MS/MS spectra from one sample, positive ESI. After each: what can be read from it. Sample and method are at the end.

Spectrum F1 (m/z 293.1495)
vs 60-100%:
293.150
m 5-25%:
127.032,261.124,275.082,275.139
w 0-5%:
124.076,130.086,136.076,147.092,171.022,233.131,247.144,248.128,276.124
C15H21N2O4+; most likely C15H20N2O4 as [M+H]+. No structure assigned. RT = 186 s.
Fragment ions: m/z 124.076 C7H10NO+ (loss of C8H11NO3); m/z 130.086 C6H12NO2+ (loss of C9H9NO2); m/z 136.076 C8H10NO+ (loss of C7H11NO3); m/z 147.092 C9H11N2+ (loss of C6H10O4); m/z 247.144 C14H19N2O2+ (loss of CH2O2); m/z 248.128 C14H18NO3+ (loss of CH3NO); m/z 261.124 C14H17N2O3+ (loss of CH4O); m/z 275.139 C15H19N2O3+ (loss of H2O); m/z 276.124 C15H18NO4+ (loss of NH3); m/z 293.150 C15H21N2O4+ (precursor)

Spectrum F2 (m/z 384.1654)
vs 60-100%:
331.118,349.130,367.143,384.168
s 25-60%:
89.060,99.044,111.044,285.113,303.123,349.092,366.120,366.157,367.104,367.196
C18H26NO8+; most likely C18H22O8 as [M+NH4]+. No structure assigned. RT = 190 s.
Fragment ions: m/z 89.060 C4H9O2+; m/z 99.044 C5H7O2+; m/z 111.044 C6H7O2+; m/z 285.113 C17H17O4+ (loss of CH9NO4); m/z 303.123 C17H19O5+ (loss of CH7NO3); m/z 331.118 C18H19O6+ (loss of 2 H2O + NH3); m/z 384.168 C18H26NO8+ (precursor)

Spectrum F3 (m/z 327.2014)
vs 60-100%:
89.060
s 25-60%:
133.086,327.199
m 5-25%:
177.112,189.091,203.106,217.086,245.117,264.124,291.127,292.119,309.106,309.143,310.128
Tentatively heptaethylene glycol, OCCOCCOCCOCCOCCOCCOCCO or a related isomer (C14H30O8, [M+H]+). RT = 190 s.
Fragment ions: m/z 89.060 C4H9O2+; m/z 133.086 C6H13O3+ (loss of C8H18O5); m/z 177.112 C8H17O4+ (loss of C6H14O4); m/z 327.199 C14H31O8+ (precursor)
Candidates for C14H30O8 [M+H]+, with the chance of each: heptaethylene glycol, OCCOCCOCCOCCOCCOCCOCCO: 0.14; none of these: 0.86

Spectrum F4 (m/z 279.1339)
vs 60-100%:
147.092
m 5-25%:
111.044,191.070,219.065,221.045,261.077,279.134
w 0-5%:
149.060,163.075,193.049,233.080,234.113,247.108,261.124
Tentatively alpha-ribazole, Cc1cc2ncn(C3OC(CO)C(O)C3O)c2cc1C (C14H18N2O4, [M+H]+). RT = 191 s.
Fragment ions: m/z 111.044 C6H7O2+ (loss of C8H12N2O2); m/z 147.092 C9H11N2+ (loss of C5H8O4); m/z 191.070 C11H11O3+ (loss of C3H8N2O); m/z 219.065 C12H11O4+ (loss of C2H8N2); m/z 279.134 C14H19N2O4+ (precursor)
Candidates for C14H18N2O4 [M+H]+, with the chance of each: alpha-ribazole, Cc1cc2ncn(C3OC(CO)C(O)C3O)c2cc1C: 0.68; none of these: 0.32

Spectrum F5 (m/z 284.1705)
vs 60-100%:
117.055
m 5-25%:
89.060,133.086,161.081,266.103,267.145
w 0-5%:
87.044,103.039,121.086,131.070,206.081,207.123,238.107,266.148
Tentatively COC(=O)COCCOCCOCCOCCO (C11H22O7, [M+NH4]+). RT = 193 s.
Fragment ions: m/z 89.060 C4H9O2+ (loss of C7H17NO5); m/z 117.055 C5H9O3+ (loss of C6H17NO4); m/z 133.086 C6H13O3+ (loss of C5H13NO4); m/z 267.145 C11H23O7+ (loss of NH3)
Candidates for C11H22O7 [M+NH4]+, with the chance of each: COC(=O)COCCOCCOCCOCCO: 0.69; none of these: 0.31

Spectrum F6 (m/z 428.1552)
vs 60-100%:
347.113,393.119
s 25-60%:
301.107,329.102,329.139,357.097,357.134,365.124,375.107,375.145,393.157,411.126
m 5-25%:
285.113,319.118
C19H26NO10+; most likely C19H22O10 as [M+NH4]+. No structure assigned. RT = 194 s.
Fragment ions: m/z 285.113 C17H17O4+ (loss of C2H9NO6); m/z 301.107 C17H17O5+ (loss of C2H9NO5); m/z 319.118 C17H19O6+ (loss of C2H7NO4); m/z 329.102 C18H17O6+ (loss of CH9NO4); m/z 347.113 C18H19O7+ (loss of CH7NO3); m/z 357.097 C19H17O7+ (loss of H9NO3); m/z 365.124 C18H21O8+ (loss of CH5NO2); m/z 375.107 C19H19O8+ (loss of 2 H2O + NH3); m/z 393.119 C19H21O9+ (loss of H2O + NH3)

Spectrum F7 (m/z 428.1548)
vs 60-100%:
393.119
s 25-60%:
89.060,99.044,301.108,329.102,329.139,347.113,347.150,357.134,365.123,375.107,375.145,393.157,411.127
C19H26NO10+; most likely C19H22O10 as [M+NH4]+. No structure assigned. RT = 200 s.
Fragment ions: m/z 89.060 C4H9O2+; m/z 99.044 C5H7O2+; m/z 301.108 C17H17O5+ (loss of C2H9NO5); m/z 329.102 C18H17O6+ (loss of CH9NO4); m/z 347.113 C18H19O7+ (loss of CH7NO3); m/z 365.123 C18H21O8+ (loss of CH5NO2); m/z 375.107 C19H19O8+ (loss of 2 H2O + NH3); m/z 393.119 C19H21O9+ (loss of H2O + NH3)

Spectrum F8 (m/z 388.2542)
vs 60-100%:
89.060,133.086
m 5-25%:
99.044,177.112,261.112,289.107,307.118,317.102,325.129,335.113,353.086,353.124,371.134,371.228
Tentatively Octaethylene glycol, OCCOCCOCCOCCOCCOCCOCCOCCO (C16H34O9, [M+NH4]+). RT = 200 s.
Fragment ions: m/z 89.060 C4H9O2+; m/z 99.044 C5H7O2+; m/z 133.086 C6H13O3+; m/z 177.112 C8H17O4+; m/z 371.228 C16H35O9+ (loss of NH3)
Candidates for C16H34O9 [M+NH4]+, with the chance of each: Octaethylene glycol, OCCOCCOCCOCCOCCOCCOCCOCCO: 0.60; none of these: 0.40

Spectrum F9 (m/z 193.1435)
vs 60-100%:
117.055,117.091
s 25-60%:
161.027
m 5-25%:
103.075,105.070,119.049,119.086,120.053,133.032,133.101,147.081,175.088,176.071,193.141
C9H21O4+; most likely C9H20O4 as [M+H]+. No structure assigned. Some main peaks are unassigned, so the spectrum may be mixed. RT = 201 s

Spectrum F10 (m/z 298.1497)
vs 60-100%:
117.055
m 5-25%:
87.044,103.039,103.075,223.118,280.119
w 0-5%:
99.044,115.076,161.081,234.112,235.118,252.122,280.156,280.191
Tentatively COC(=O)COCCOCCOCCOCC(=O)O (C11H20O8, [M+NH4]+). RT = 202 s.
Fragment ions: m/z 87.044 C4H7O2+; m/z 103.039 C4H7O3+ (loss of C7H17NO5); m/z 103.075 C5H11O2+ (loss of C6H13NO6); m/z 117.055 C5H9O3+ (loss of C6H15NO5); m/z 161.081 C7H13O4+ (loss of C4H11NO4); m/z 223.118 C9H19O6+ (loss of C2H5NO2)
Candidates for C11H20O8 [M+NH4]+, with the chance of each: COC(=O)COCCOCCOCCOCC(=O)O: 0.55; none of these: 0.45

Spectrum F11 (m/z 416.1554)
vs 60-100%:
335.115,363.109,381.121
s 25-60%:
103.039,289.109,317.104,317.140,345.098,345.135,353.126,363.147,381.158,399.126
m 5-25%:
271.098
Composition C18H26NO10+; not identified further. This scan alone may not settle the call. RT = 202 s

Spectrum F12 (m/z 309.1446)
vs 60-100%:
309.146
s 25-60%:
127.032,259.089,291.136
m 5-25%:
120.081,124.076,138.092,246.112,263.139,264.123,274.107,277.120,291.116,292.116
Composition C15H21N2O5+; not identified further. This scan alone may not settle the call. RT = 204 s.
Fragment ions: m/z 120.081 C8H10N+ (loss of C7H11NO5); m/z 124.076 C7H10NO+ (loss of C8H11NO4); m/z 138.092 C8H12NO+ (loss of C7H9NO4); m/z 246.112 C14H16NO3+ (loss of CH5NO2); m/z 263.139 C14H19N2O3+ (loss of CH2O2); m/z 264.123 C14H18NO4+ (loss of CH3NO); m/z 274.107 C15H16NO4+ (loss of H2O + NH3); m/z 309.146 C15H21N2O5+ (precursor)

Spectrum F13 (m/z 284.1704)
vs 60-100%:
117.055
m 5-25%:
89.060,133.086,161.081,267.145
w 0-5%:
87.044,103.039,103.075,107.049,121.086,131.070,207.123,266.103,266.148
Tentatively COC(=O)COCCOCCOCCOCCO (C11H22O7, [M+NH4]+). RT = 205 s.
Fragment ions: m/z 89.060 C4H9O2+ (loss of C7H17NO5); m/z 117.055 C5H9O3+ (loss of C6H17NO4); m/z 133.086 C6H13O3+ (loss of C5H13NO4); m/z 267.145 C11H23O7+ (loss of NH3)
Candidates for C11H22O7 [M+NH4]+, with the chance of each: COC(=O)COCCOCCOCCOCCO: 0.69; none of these: 0.31

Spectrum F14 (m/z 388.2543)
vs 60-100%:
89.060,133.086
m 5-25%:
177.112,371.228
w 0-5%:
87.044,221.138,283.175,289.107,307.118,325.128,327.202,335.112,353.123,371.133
Likely Octaethylene glycol, OCCOCCOCCOCCOCCOCCOCCOCCO (C16H34O9, [M+NH4]+). RT = 206 s.
Fragment ions: m/z 87.044 C4H7O2+; m/z 89.060 C4H9O2+ (piece *CCOCCO); m/z 133.086 C6H13O3+ (piece *CCOCCOCCO); m/z 177.112 C8H17O4+ (piece *CCOCCOCCOCCO); m/z 371.228 C16H35O9+ (loss of NH3)
Candidates for C16H34O9 [M+NH4]+, with the chance of each: Octaethylene glycol, OCCOCCOCCOCCOCCOCCOCCOCCO: 0.89; none of these: 0.11

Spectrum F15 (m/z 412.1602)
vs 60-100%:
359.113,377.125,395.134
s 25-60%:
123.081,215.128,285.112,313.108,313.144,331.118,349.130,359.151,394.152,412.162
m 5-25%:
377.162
C19H26NO9+; most likely C19H22O9 as [M+NH4]+. No structure assigned. RT = 207 s.
Fragment ions: m/z 123.081 C8H11O+; m/z 215.128 C11H19O4+ (loss of C8H7NO5); m/z 285.112 C17H17O4+ (loss of C2H9NO5); m/z 313.108 C18H17O5+ (loss of CH9NO4); m/z 331.118 C18H19O6+ (loss of CH7NO3); m/z 359.113 C19H19O7+ (loss of 2 H2O + NH3); m/z 395.134 C19H23O9+ (loss of NH3); m/z 412.162 C19H26NO9+ (precursor)

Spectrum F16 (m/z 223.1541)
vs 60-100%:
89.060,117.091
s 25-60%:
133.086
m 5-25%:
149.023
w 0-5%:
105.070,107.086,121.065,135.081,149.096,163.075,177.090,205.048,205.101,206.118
Tentatively 3,6,9,12-Tetraoxatetradecan-1-ol, CCOCCOCCOCCOCCO (C10H22O5, [M+H]+). Class: Organooxygen compounds. RT = 209 s.
Fragment ions: m/z 89.060 C4H9O2+ (loss of C6H14O3); m/z 117.091 C6H13O2+ (loss of C4H10O3); m/z 133.086 C6H13O3+ (loss of C4H10O2); m/z 135.081 C9H11O+ (loss of CH12O4)
Candidates for C10H22O5 [M+H]+, with the chance of each: 3,6,9,12-Tetraoxatetradecan-1-ol, CCOCCOCCOCCOCCO: 0.58; none of these: 0.42

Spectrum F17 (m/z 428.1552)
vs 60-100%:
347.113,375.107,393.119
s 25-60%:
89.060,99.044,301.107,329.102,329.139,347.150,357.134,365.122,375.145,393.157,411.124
C19H26NO10+; most likely C19H22O10 as [M+NH4]+. No structure assigned. RT = 209 s.
Fragment ions: m/z 89.060 C4H9O2+; m/z 99.044 C5H7O2+; m/z 301.107 C17H17O5+ (loss of C2H9NO5); m/z 329.102 C18H17O6+ (loss of CH9NO4); m/z 347.113 C18H19O7+ (loss of CH7NO3); m/z 365.122 C18H21O8+ (loss of CH5NO2); m/z 375.107 C19H19O8+ (loss of 2 H2O + NH3); m/z 393.119 C19H21O9+ (loss of H2O + NH3)

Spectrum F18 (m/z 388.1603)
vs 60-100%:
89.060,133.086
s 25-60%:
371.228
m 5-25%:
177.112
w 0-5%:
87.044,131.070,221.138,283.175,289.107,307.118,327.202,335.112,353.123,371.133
C17H26NO9+; most likely C17H22O9 as [M+NH4]+. No structure assigned. RT = 209 s.
Fragment ions: m/z 87.044 C4H7O2+; m/z 89.060 C4H9O2+; m/z 133.086 C6H13O3+; m/z 177.112 C8H17O4+; m/z 335.112 C17H19O7+ (loss of 2 H2O + NH3); m/z 353.123 C17H21O8+ (loss of H2O + NH3)

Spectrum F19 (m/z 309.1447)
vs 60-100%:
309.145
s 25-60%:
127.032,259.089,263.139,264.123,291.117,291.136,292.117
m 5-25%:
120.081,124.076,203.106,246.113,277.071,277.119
Composition C15H21N2O5+; not identified further. This scan alone may not settle the call. RT = 211 s.
Fragment ions: m/z 120.081 C8H10N+ (loss of C7H11NO5); m/z 124.076 C7H10NO+ (loss of C8H11NO4); m/z 203.106 C13H15O2+ (loss of C2H6N2O3); m/z 246.113 C14H16NO3+ (loss of CH5NO2); m/z 263.139 C14H19N2O3+ (loss of CH2O2); m/z 264.123 C14H18NO4+ (loss of CH3NO); m/z 277.119 C14H17N2O4+ (loss of CH4O); m/z 292.117 C15H18NO5+ (loss of NH3); m/z 309.145 C15H21N2O5+ (precursor)

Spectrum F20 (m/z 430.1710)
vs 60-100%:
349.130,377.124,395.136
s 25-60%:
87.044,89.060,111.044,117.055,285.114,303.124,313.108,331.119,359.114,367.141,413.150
C19H28NO10+; most likely C19H24O10 as [M+NH4]+. No structure assigned. RT = 212 s.
Fragment ions: m/z 87.044 C4H7O2+; m/z 89.060 C4H9O2+; m/z 111.044 C6H7O2+; m/z 117.055 C5H9O3+; m/z 303.124 C17H19O5+ (loss of C2H9NO5); m/z 313.108 C18H17O5+ (loss of CH11NO5); m/z 331.119 C18H19O6+ (loss of CH9NO4); m/z 359.114 C19H19O7+ (loss of H9NO3); m/z 377.124 C19H21O8+ (loss of 2 H2O + NH3)

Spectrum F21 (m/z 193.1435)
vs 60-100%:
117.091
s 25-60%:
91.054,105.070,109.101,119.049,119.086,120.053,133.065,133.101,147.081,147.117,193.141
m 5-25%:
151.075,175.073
Low-mass fragments fit 117.091 C6H13O2+. RT = 213 s

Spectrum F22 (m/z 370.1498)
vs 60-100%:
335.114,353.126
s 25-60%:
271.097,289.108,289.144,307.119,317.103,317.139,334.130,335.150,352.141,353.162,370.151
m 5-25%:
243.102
C17H24NO8+; most likely C17H20O8 as [M+NH4]+. No structure assigned. RT = 214 s.
Fragment ions: m/z 243.102 C15H15O3+ (loss of C2H9NO5); m/z 271.097 C16H15O4+ (loss of CH9NO4); m/z 289.108 C16H17O5+ (loss of CH7NO3); m/z 307.119 C16H19O6+ (loss of CH5NO2); m/z 317.103 C17H17O6+ (loss of 2 H2O + NH3); m/z 335.114 C17H19O7+ (loss of H2O + NH3); m/z 370.151 C17H24NO8+ (precursor)

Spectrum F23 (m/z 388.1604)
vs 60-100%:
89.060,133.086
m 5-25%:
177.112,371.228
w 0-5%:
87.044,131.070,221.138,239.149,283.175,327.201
C17H26NO9+; most likely C17H22O9 as [M+NH4]+. No structure assigned. RT = 216 s.
Fragment ions: m/z 87.044 C4H7O2+; m/z 89.060 C4H9O2+; m/z 133.086 C6H13O3+; m/z 177.112 C8H17O4+

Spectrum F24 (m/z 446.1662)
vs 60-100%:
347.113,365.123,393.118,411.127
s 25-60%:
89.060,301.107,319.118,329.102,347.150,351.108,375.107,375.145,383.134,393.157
C19H28NO11+; most likely C19H24O11 as [M+NH4]+. No structure assigned. RT = 216 s.
Fragment ions: m/z 89.060 C4H9O2+; m/z 301.107 C17H17O5+ (loss of C2H11NO6); m/z 319.118 C17H19O6+ (loss of C2H9NO5); m/z 329.102 C18H17O6+ (loss of CH11NO5); m/z 347.113 C18H19O7+ (loss of CH9NO4); m/z 351.108 C17H19O8+ (loss of C2H9NO3); m/z 365.123 C18H21O8+ (loss of CH7NO3); m/z 375.107 C19H19O8+ (loss of H9NO3); m/z 383.134 C18H23O9+ (loss of CH5NO2); m/z 393.118 C19H21O9+ (loss of 2 H2O + NH3)

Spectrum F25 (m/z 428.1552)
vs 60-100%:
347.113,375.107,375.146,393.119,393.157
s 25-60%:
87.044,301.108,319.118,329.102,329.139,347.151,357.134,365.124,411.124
C19H26NO10+; most likely C19H22O10 as [M+NH4]+. No structure assigned. RT = 216 s.
Fragment ions: m/z 87.044 C4H7O2+; m/z 301.108 C17H17O5+ (loss of C2H9NO5); m/z 319.118 C17H19O6+ (loss of C2H7NO4); m/z 329.102 C18H17O6+ (loss of CH9NO4); m/z 347.113 C18H19O7+ (loss of CH7NO3); m/z 365.124 C18H21O8+ (loss of CH5NO2); m/z 375.107 C19H19O8+ (loss of 2 H2O + NH3); m/z 393.119 C19H21O9+ (loss of H2O + NH3)

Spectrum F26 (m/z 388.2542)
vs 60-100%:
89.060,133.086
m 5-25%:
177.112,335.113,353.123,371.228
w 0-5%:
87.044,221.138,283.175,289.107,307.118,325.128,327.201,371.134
Likely Octaethylene glycol, OCCOCCOCCOCCOCCOCCOCCOCCO (C16H34O9, [M+NH4]+). RT = 218 s.
Fragment ions: m/z 87.044 C4H7O2+; m/z 89.060 C4H9O2+ (piece *CCOCCO); m/z 133.086 C6H13O3+ (piece *CCOCCOCCO); m/z 177.112 C8H17O4+ (piece *CCOCCOCCOCCO); m/z 371.228 C16H35O9+ (loss of NH3)
Candidates for C16H34O9 [M+NH4]+, with the chance of each: Octaethylene glycol, OCCOCCOCCOCCOCCOCCOCCOCCO: 0.88; none of these: 0.12

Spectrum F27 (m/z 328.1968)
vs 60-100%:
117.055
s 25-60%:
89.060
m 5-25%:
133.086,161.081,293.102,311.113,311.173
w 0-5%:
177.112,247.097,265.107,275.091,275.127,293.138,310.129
Tentatively COC(=O)COCCOCCOCCOCCOCCO or a related isomer (C13H26O8, [M+NH4]+). RT = 218 s.
Fragment ions: m/z 89.060 C4H9O2+; m/z 117.055 C5H9O3+; m/z 133.086 C6H13O3+ (loss of C7H17NO5); m/z 161.081 C7H13O4+ (loss of C6H17NO4); m/z 177.112 C8H17O4+ (loss of C5H13NO4)
Candidates for C13H26O8 [M+NH4]+, with the chance of each: COC(=O)COCCOCCOCCOCCOCCO: 0.24; none of these: 0.76

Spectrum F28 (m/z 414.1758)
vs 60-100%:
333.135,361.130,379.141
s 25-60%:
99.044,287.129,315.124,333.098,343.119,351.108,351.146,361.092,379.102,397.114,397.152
C19H28NO9+; most likely C19H24O9 as [M+NH4]+. No structure assigned. RT = 222 s.
Fragment ions: m/z 99.044 C5H7O2+; m/z 287.129 C17H19O4+ (loss of C2H9NO5); m/z 315.124 C18H19O5+ (loss of CH9NO4); m/z 333.098 C17H17O7+ (loss of C2H11NO2); m/z 343.119 C19H19O6+ (loss of H9NO3); m/z 351.108 C17H19O8+ (loss of C2H9NO); m/z 361.130 C19H21O7+ (loss of 2 H2O + NH3)

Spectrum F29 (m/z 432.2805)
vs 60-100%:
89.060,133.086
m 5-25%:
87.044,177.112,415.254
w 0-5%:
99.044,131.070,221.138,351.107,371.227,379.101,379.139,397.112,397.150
Likely Nonaethylene glycol, OCCOCCOCCOCCOCCOCCOCCOCCOCCO (C18H38O10, [M+NH4]+). Class: Organooxygen compounds. RT = 223 s.
Fragment ions: m/z 87.044 C4H7O2+; m/z 89.060 C4H9O2+ (piece *CCOCCO); m/z 133.086 C6H13O3+ (piece *CCOCCOCCO); m/z 177.112 C8H17O4+ (piece *CCOCCOCCOCCO); m/z 415.254 C18H39O10+ (loss of NH3)
Candidates for C18H38O10 [M+NH4]+, with the chance of each: Nonaethylene glycol, OCCOCCOCCOCCOCCOCCOCCOCCOCCO: 0.88; none of these: 0.12

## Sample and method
Source given for the study: environmental samples
Mass spectrometer: Q Exactive
Study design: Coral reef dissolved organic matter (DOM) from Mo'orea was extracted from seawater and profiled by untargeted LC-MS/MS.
Setting: coral reef, Mo'orea
Material: seawater DOM (PPL extract)
Method: Q Exactive LC-MS/MS, PPL extract
Data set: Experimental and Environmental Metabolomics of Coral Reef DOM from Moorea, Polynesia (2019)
